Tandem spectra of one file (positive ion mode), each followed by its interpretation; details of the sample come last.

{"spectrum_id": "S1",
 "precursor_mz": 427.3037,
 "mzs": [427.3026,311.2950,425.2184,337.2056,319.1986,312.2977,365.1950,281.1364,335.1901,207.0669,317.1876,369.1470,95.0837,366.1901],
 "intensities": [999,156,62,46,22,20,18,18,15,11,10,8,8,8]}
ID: The ion is C22H44NaO6+. This ion alone may not settle the call. Eluted at 8.1 min.

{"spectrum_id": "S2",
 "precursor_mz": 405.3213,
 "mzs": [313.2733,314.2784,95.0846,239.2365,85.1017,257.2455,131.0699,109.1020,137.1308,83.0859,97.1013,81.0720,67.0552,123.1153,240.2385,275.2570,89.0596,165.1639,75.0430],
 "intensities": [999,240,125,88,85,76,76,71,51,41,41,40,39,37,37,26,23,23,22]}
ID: [M+H]+ of C22H44O6; a weak lead is [3-(2,3-dihydroxypropoxy)-2-hydroxypropyl] hexadecanoate, CCCCCCCCCCCCCCCC(=O)OCC(O)COCC(O)CO or something close to it. Estimated probability 0.51. Eluted at 8.2 min.
Assigned peaks: 83.0859 C6H11+; 85.1017 C6H13+; 97.1013 C7H13+; 109.1020 C8H13+; 131.0699 C6H11O3+; 239.2365 C16H31O+; 313.2733 C19H37O3+
Chance of each structure for C22H44O6 [M+H]+: [3-(2,3-dihydroxypropoxy)-2-hydroxypropyl] hexadecanoate, CCCCCCCCCCCCCCCC(=O)OCC(O)COCC(O)CO (0.29); CCCCCCCCCCCCCCCC(=O)OC(CO)COCC(O)CO (in silico) (0.03); none of these (0.68)

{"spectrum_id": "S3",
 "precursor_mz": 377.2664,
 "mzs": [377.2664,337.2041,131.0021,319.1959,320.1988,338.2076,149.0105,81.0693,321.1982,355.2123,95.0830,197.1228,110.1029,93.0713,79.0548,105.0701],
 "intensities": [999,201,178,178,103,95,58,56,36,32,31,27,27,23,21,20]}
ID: The ion is C21H38NaO4+. This ion alone may not settle the call. Eluted at 8.2 min.

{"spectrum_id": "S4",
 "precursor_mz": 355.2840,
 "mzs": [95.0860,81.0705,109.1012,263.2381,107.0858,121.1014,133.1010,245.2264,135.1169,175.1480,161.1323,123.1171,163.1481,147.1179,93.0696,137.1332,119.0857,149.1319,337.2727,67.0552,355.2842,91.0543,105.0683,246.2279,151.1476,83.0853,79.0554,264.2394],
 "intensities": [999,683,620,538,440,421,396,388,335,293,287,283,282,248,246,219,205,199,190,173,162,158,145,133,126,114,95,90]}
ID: Ion C21H39O4+, likely [M+H]+ of C21H38O4; structure open. Estimated probability 0.95. Eluted at 8.2 min.
Assigned peaks: 67.0552 C5H7+; 81.0705 C6H9+; 83.0853 C6H11+; 91.0543 C7H7+; 93.0696 C7H9+; 95.0860 C7H11+; 107.0858 C8H11+; 109.1012 C8H13+; 119.0857 C9H11+; 121.1014 C9H13+; 123.1171 C9H15+; 133.1010 C10H13+; 135.1169 C10H15+; 137.1332 C10H17+; 147.1179 C11H15+; 149.1319 C11H17+; 151.1476 C11H19+; 161.1323 C12H17+; 163.1481 C12H19+; 175.1480 C13H19+; 245.2264 C18H29+; 263.2381 C18H31O+; 337.2727 C21H37O3+; 355.2842 C21H39O4+ (precursor)

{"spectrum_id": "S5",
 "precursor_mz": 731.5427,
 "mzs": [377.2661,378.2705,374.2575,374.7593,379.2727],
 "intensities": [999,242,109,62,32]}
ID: The ion is C42H76NaO8+. This scan alone may not settle the call. Estimated probability 0.92. Eluted at 8.2 min.
Assigned peaks: 377.2661 C21H38NaO4+

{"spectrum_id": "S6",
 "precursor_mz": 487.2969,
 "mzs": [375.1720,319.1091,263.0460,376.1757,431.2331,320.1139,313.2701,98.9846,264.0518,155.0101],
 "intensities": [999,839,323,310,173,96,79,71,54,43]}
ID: [M+H]+ of C29H43O4P; best candidate, uncertain: CC(C)(C)c1cc2c(c(C(C)(C)C)c1)OP(=O)(O)Oc1c(cc(C(C)(C)C)cc1C(C)(C)C)C2. Estimated probability 0.53. Eluted at 8.3 min.
Assigned peaks: 98.9846 H4O4P+; 263.0460 C13H12O4P+; 319.1091 C17H20O4P+; 375.1720 C21H28O4P+
Chance of each structure for C29H43O4P [M+H]+: CC(C)(C)c1cc2c(c(C(C)(C)C)c1)OP(=O)(O)Oc1c(cc(C(C)(C)C)cc1C(C)(C)C)C2 (0.53); CC(C)(C)c1ccc2c(C(C)(C)C)c1Cc1c(C(C)(C)C)ccc(c1C(C)(C)C)OP(=O)(O)O2 (0.04); COP1(=O)Oc2c(cc(C(C)(C)C)cc2C(C)(C)C)-c2cc(C(C)(C)C)cc(C(C)(C)C)c2O1 (0.04); CC(C)(C)c1cc2c(c(C(C)(C)C)c1)Cc1c(cc(C(C)(C)C)cc1C(C)(C)C)OP(=O)(O)O2 (0.04); none of these (0.35)

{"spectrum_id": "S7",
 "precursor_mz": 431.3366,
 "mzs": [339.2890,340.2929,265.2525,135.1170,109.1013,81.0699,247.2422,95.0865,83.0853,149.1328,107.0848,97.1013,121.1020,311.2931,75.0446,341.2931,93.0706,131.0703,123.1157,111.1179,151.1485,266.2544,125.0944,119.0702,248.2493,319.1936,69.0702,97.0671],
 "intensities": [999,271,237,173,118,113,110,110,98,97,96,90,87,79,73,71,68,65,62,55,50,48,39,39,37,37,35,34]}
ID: [M+H]+ of C24H46O6; a weak lead is [2-(2,3-dihydroxypropoxy)-3-hydroxypropyl] octadec-9-enoate, CCCCCCCCC=CCCCCCCCC(=O)OCC(CO)OCC(O)CO or something close to it. Estimated probability 0.52. Eluted at 8.3 min.
Assigned peaks: 75.0446 C3H7O2+; 81.0699 C6H9+; 83.0853 C6H11+; 93.0706 C7H9+; 95.0865 C7H11+; 97.1013 C7H13+; 107.0848 C8H11+; 109.1013 C8H13+; 111.1179 C8H15+; 121.1020 C9H13+; 131.0703 C6H11O3+; 135.1170 C10H15+; 149.1328 C11H17+; 151.1485 C11H19+; 265.2525 C18H33O+; 339.2890 C21H39O3+
Chance of each structure for C24H46O6 [M+H]+: Diglyceryl monooleate, CCCCCCCCC=CCCCCCCCC(=O)OCC(O)COCC(O)CO (0.18); [2-(2,3-dihydroxypropoxy)-3-hydroxypropyl] octadec-9-enoate, CCCCCCCCC=CCCCCCCCC(=O)OCC(CO)OCC(O)CO (0.15); CCCCCCCCC=CCCCCCCCC(=O)OC(CO)COCC(O)CO (0.10); none of these (0.57)

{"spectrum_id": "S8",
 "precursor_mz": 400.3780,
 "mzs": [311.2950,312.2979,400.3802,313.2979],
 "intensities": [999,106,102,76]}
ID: [M]+ of C24H50NO3; a weak lead is 2-hydroxyethyl-dimethyl-(2-octadecanoyloxyethyl)azanium, CCCCCCCCCCCCCCCCCC(=O)OCC[N+](C)(C)CCO or something close to it. Estimated probability 0.59. Eluted at 8.4 min.
Assigned peaks: 311.2950 C20H39O2+; 400.3802 C24H50NO3+ (precursor)
Chance of each structure for C24H50NO3 [M]+: 2-hydroxyethyl-dimethyl-(2-octadecanoyloxyethyl)azanium, CCCCCCCCCCCCCCCCCC(=O)OCC[N+](C)(C)CCO (0.59); none of these (0.41)

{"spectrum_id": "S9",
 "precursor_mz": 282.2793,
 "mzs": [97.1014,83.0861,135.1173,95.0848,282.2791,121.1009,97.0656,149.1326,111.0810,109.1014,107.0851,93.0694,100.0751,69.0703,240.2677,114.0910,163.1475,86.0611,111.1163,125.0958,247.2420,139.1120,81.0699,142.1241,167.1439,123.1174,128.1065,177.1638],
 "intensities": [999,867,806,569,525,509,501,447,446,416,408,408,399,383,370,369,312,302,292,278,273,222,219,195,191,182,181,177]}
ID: A weak lead: FA 18:1 amide, C18H35NO, [M+H]+. Estimated probability 0.51. Eluted at 8.5 min.
Assigned peaks: 69.0703 C5H9+; 81.0699 C6H9+; 83.0861 C6H11+; 86.0611 C4H8NO+; 93.0694 C7H9+; 95.0848 C7H11+; 97.0656 C6H9O+; 97.1014 C7H13+; 100.0751 C5H10NO+; 107.0851 C8H11+; 109.1014 C8H13+; 111.0810 C7H11O+; 111.1163 C8H15+; 114.0910 C6H12NO+; 121.1009 C9H13+; 123.1174 C9H15+; 125.0958 C8H13O+; 128.1065 C7H14NO+; 135.1173 C10H15+; 139.1120 C9H15O+; 149.1326 C11H17+; 167.1439 C11H19O+; 247.2420 C18H31+; 282.2791 C18H36NO+ (precursor)

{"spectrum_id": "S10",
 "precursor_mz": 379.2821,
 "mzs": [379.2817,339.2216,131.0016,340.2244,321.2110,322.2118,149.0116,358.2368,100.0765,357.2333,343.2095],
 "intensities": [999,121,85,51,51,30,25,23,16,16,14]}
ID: The ion is C21H40NaO4+. This ion alone may not settle the call. Eluted at 8.7 min.

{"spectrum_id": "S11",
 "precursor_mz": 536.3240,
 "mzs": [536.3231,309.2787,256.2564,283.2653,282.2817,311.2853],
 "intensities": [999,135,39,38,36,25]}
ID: Best ion formula, uncertain: C30H42N5O4+. Eluted at 8.8 min.

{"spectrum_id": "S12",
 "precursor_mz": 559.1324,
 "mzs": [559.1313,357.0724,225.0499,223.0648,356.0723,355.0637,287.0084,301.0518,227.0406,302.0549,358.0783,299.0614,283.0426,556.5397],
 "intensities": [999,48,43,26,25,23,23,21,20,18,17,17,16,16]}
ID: Likely siloxane background ion. This scan alone may not settle the call. Estimated probability 0.93. Eluted at 9.0 min.

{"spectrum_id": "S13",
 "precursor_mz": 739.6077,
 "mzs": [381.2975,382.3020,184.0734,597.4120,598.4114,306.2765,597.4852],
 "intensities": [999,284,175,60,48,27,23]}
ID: Best ion formula, uncertain: C42H84NaO8+. This scan alone may not settle the call. Estimated probability 0.86. Eluted at 9.2 min.
Assigned peaks: 184.0734 C9H12O4+•; 381.2975 C21H42NaO4+

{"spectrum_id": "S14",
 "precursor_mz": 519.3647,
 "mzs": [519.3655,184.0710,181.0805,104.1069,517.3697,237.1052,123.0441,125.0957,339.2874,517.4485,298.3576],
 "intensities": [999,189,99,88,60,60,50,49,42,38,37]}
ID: Small ions: 123.0441 C7H7O2+, 104.1069 C5H14NO+. Possible markers: 104.1069 (choline). Eluted at 9.6 min.

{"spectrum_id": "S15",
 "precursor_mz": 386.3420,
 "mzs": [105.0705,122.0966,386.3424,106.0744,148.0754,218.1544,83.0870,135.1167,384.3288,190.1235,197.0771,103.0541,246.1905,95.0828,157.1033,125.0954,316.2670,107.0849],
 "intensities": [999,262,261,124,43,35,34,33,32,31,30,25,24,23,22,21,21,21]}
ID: A weak lead: FA 18:1 amide of phenethylamine, C26H43NO, [M+H]+. Estimated probability 0.52. Eluted at 9.6 min.
Assigned peaks: 105.0705 C8H9+; 122.0966 C8H12N+; 148.0754 C9H10NO+; 386.3424 C26H44NO+ (precursor)

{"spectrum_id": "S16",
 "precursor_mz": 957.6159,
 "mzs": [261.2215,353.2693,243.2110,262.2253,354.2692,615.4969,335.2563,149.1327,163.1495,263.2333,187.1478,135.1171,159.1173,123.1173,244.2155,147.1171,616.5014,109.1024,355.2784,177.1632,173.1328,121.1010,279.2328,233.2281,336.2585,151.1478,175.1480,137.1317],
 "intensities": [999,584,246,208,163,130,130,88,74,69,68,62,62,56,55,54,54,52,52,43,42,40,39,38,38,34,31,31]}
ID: Small ions: 159.1173 C12H15+, 149.1327 C11H17+, 147.1171 C11H15+, 135.1171 C10H15+, 123.1173 C9H15+. Eluted at 9.6 min.

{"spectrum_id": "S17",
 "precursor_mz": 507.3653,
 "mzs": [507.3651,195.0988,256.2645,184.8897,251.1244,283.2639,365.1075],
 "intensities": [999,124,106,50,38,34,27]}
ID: Best ion formula, uncertain: C28H52NaO6+. Eluted at 9.6 min.

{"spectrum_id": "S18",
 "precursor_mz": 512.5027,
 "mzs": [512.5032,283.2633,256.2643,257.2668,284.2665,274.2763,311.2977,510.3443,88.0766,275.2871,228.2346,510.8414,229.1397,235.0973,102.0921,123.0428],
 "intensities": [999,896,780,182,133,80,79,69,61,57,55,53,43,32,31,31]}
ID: The ion is C32H66NO3+. This scan alone may not settle the call. Estimated probability 0.94. Eluted at 9.7 min.
Assigned peaks: 88.0766 C4H10NO+; 256.2643 C16H34NO+; 283.2633 C18H35O2+; 512.5032 C32H66NO3+ (precursor)

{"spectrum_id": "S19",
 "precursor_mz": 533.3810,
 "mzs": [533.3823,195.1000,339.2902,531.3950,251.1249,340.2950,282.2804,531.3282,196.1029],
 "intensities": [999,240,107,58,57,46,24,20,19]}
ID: Ion C30H54NaO6+, likely [M+Na]+ of C30H54O6; structure open. Estimated probability 0.84. Eluted at 9.7 min.
Assigned peaks: 195.1000 C9H16NaO3+; 251.1249 C12H20NaO4+; 339.2902 C21H39O3+; 533.3823 C30H54NaO6+ (precursor)

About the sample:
Source given for the study: food metagenome
Mass spectrometer: maXis
Preparation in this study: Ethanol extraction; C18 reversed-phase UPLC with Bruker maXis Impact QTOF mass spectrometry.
Extract: ethanol
Method: C18 RP-UPLC, Bruker maXis Impact QTOF
Material: food
Title: ONR - Human Diet - QTOF
Tags: food
